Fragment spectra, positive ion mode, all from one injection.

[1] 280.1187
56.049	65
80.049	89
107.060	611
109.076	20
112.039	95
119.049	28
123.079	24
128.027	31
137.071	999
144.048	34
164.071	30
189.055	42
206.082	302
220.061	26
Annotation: Tentative composition C14H18NO5+. This scan alone may not settle the call. Much of the strong signal is not assigned to this ion. RT 2.1 min.

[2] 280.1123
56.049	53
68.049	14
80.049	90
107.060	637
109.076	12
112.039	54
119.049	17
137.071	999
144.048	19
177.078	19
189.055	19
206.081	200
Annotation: Candidate ion formulas, none certain: C13H18N3O2S+, score 0.80. If right, neutral C13H17N3O2S, [M+H]+. If C13H18N3O2S+: peaks explained: 137.071 C7H9N2O+, 112.039 C5H6NO2+, 107.060 C6H7N2+, 80.049 C5H6N+, 56.049 C3H6N+. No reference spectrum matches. RT 2.1 min.

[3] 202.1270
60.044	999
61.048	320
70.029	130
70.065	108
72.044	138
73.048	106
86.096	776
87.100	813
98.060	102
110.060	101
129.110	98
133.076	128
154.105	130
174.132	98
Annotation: Low-mass fragments fit 98.060 C5H8NO+, 86.096 C5H12N+, 72.044 C3H6NO+, 70.065 C4H8N+, 70.029 C3H4NO+, 60.044 C2H6NO+. Often a marker: 86.096 (leucine or isoleucine immonium); isomers are possible. Formula: undetermined. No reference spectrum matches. RT 2.1 min.

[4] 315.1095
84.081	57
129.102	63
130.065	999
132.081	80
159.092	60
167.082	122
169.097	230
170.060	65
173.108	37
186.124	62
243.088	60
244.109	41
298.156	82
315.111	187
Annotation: Candidate ion formulas, none certain: C15H15N4O4+, score 0.69. If right, neutral C15H14N4O4, [M+H]+. If C15H15N4O4+: assigned ions: 244.109 C13H14N3O2+, 243.088 C12H11N4O2+, 170.060 C11H8NO+, 167.082 C8H11N2O2+, 159.092 C10H11N2+, 132.081 C9H10N+, 130.065 C9H8N+, 84.081 C5H10N+. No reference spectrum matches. RT 2.1 min.

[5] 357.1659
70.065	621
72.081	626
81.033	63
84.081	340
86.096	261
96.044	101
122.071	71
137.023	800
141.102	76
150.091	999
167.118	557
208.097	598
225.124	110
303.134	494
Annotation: Losses from the precursor: 3 H2O to 303.134, C5H8O4 to 225.124. Candidate ion formulas, none certain: C16H25N2O7+, score 0.73. If right, neutral C16H24N2O7, [M+H]+. If C16H25N2O7+: fragment formulas: 303.134 C16H19N2O4+, 225.124 C11H17N2O3+, 208.097 C11H14NO3+, 167.118 C9H15N2O+, 150.091 C9H12NO+, 141.102 C7H13N2O+, 137.023 C7H5O3+, 96.044 C5H6NO+, 86.096 C5H12N+, 84.081 C5H10N+, 81.033 C5H5O+, 72.081 C4H10N+, 70.065 C4H8N+. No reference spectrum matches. RT 2.2 min.

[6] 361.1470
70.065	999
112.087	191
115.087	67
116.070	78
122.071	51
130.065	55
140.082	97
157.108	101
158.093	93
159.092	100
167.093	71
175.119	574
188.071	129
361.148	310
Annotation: Low-mass fragments fit 167.093 C7H11N4O+, 159.092 C10H11N2+, 157.108 C6H13N4O+, 140.082 C6H10N3O+, 130.065 C9H8N+, 122.071 C6H8N3+, 116.070 C5H10NO2+, 115.087 C5H11N2O+, 112.087 C5H10N3+, 70.065 C4H8N+. Often a marker: 70.065 (proline immonium); isomers are possible. Candidate ion formulas, none certain: C12H21N6O7+, score 0.08. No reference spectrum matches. RT 2.2 min.

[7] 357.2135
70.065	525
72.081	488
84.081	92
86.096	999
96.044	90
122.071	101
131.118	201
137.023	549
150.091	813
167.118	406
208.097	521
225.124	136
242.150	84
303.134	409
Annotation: Tentative composition C16H29N4O5+. Confidence 0.58. RT 2.2 min.
Annotated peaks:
  242.150 = C11H20N3O3+ loss of C5H9NO2
  225.124 = C11H17N2O3+ loss of C5H12N2O2
  208.097 = C11H14NO3+ loss of C5H15N3O2
  167.118 = C9H15N2O+ loss of C7H14N2O4
  150.091 = C9H12NO+
  137.023 = C7H5O3+
  131.118 = C6H15N2O+
  122.071 = C6H8N3+
  96.044 = C5H6NO+
  86.096 = C5H12N+
  84.081 = C5H10N+
  72.081 = C4H10N+
  70.065 = C4H8N+

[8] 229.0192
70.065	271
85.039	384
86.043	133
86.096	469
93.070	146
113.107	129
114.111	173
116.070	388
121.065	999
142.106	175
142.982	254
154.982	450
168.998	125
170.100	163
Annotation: Losses from the precursor: C2H4O2 to 168.998. Formula: undetermined. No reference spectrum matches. RT 2.2 min.

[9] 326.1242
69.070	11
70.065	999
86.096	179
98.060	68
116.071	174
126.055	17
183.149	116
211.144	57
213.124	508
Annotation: Tentative composition C15H20NO7+. This spectrum alone may not be enough to confirm it. Confidence 0.65. RT 2.2 min.
Annotated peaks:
  116.071 = C5H10NO2+
  98.060 = C5H8NO+
  86.096 = C5H12N+
  70.065 = C4H8N+
Possible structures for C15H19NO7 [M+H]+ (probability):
  O=C(O)CCCC(=O)Nc1ccccc1C(=O)OCC(O)CO (in silico) 0.11
  other 0.89

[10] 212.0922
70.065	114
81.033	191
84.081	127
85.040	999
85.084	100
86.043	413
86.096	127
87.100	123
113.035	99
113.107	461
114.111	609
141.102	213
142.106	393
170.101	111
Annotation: The ion is C10H14NO4+. This scan alone may not settle the call. Much of the strong signal is not assigned to this ion. RT 2.2 min.

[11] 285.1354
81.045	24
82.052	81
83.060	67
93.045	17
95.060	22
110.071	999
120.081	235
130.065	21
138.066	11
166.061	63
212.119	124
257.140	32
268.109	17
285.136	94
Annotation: Likely CYCLO(-HIS-PHE), O=C1NC(Cc2cnc[nH]2)C(=O)NC1Cc1ccccc1 or a close isomer (C15H16N4O2, [M+H]+). Confidence 0.71. RT 2.2 min.
Annotated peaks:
  285.136 = C15H17N4O2+ precursor
  212.119 = C13H14N3+ loss of C2H3NO2
  166.061 = C7H8N3O2+ loss of C8H9N
  120.081 = C8H10N+ loss of C7H7N3O2
  110.071 = C5H8N3+ loss of C10H9NO2
  83.060 = C4H7N2+
Possible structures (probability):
  CYCLO(-HIS-PHE), O=C1NC(Cc2cnc[nH]2)C(=O)NC1Cc1ccccc1 as [M+H]+ 0.71
  Phe-his, NC(Cc1ccccc1)C(=O)NC(Cc1cnc[nH]1)C(=O)O as [M+H-H2O]+ 0.09
  other 0.20

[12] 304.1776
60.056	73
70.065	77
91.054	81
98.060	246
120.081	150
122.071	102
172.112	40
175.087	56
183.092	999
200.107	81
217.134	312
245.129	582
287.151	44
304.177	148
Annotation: Likely N=C(N)NCCCC1NC(=O)C(Cc2ccccc2)NC1=O or a close isomer (C15H21N5O2, [M+H]+). Confidence 0.71. RT 2.2 min.
Annotated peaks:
  304.177 = C15H22N5O2+ precursor
  287.151 = C15H19N4O2+ loss of NH3
  245.129 = C14H17N2O2+ loss of CH5N3
  217.134 = C13H17N2O+ loss of C2H5N3O
  200.107 = C13H14NO+ loss of C2H8N4O
  183.092 = C12H11N2+ loss of C3H11N3O2
  175.087 = C10H11N2O+ loss of C5H11N3O
  172.112 = C12H14N+ loss of C3H8N4O2
  122.071 = C6H8N3+ loss of C9H14N2O2
  120.081 = C8H10N+ loss of C7H12N4O2
  98.060 = C5H8NO+
  91.054 = C7H7+
  70.065 = C4H8N+
Possible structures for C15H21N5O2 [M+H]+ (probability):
  N=C(N)NCCCC1NC(=O)C(Cc2ccccc2)NC1=O 0.71
  other 0.29

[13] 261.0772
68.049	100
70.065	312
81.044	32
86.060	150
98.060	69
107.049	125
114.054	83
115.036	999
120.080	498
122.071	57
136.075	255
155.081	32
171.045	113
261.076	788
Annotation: Low-mass fragments fit 122.071 C6H8N3+, 120.080 C8H10N+, 70.065 C4H8N+, 68.049 C4H6N+. Often a marker: 120.080 (phenylalanine immonium), 70.065 (proline immonium); isomers are possible. Formula: undetermined. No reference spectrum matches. RT 2.2 min.

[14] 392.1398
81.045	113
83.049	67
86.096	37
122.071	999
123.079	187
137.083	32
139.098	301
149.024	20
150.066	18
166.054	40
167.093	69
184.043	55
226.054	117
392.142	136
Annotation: Low-mass fragments fit 139.098 C6H11N4+, 122.071 C6H8N3+, 83.049 C5H7O+, 81.045 C4H5N2+. Formula: undetermined. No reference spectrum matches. RT 2.3 min.

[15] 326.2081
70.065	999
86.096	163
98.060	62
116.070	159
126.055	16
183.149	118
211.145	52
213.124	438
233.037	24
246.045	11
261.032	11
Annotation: [M+H]+ of C16H27N3O4; a weak lead is Ile-Pro-Pro, CCC(C)C(N)C(=O)N1CCCC1C(=O)N1CCCC1C(=O)O or something close to it. Confidence 0.57. RT 2.3 min.
Annotated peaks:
  213.124 = C10H17N2O3+ loss of C6H11NO
  211.145 = C11H19N2O2+ loss of C5H9NO2
  183.149 = C10H19N2O+ loss of C6H9NO3
  116.070 = C5H10NO2+
  98.060 = C5H8NO+
  86.096 = C5H12N+
  70.065 = C4H8N+
Possible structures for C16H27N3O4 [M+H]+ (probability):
  Ile-Pro-Pro, CCC(C)C(N)C(=O)N1CCCC1C(=O)N1CCCC1C(=O)O 0.57
  Leu-Pro-Pro, CC(C)CC(N)C(=O)N1CCCC1C(=O)N1CCCC1C(=O)O 0.13
  other 0.30

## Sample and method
Source: Burkholderia
Acquired on: Orbitrap ID-X
Study design: Lasso peptide biosynthetic gene clusters were expressed in heterologous hosts (Burkholderia, Escherichia coli, Streptomyces coelicolor). Cultures were grown in different media and extracted with several methods, with empty-vector strains as controls.
Method: Orbitrap ID-X LC-MS/MS
Extract: butanol
Medium: M9
Data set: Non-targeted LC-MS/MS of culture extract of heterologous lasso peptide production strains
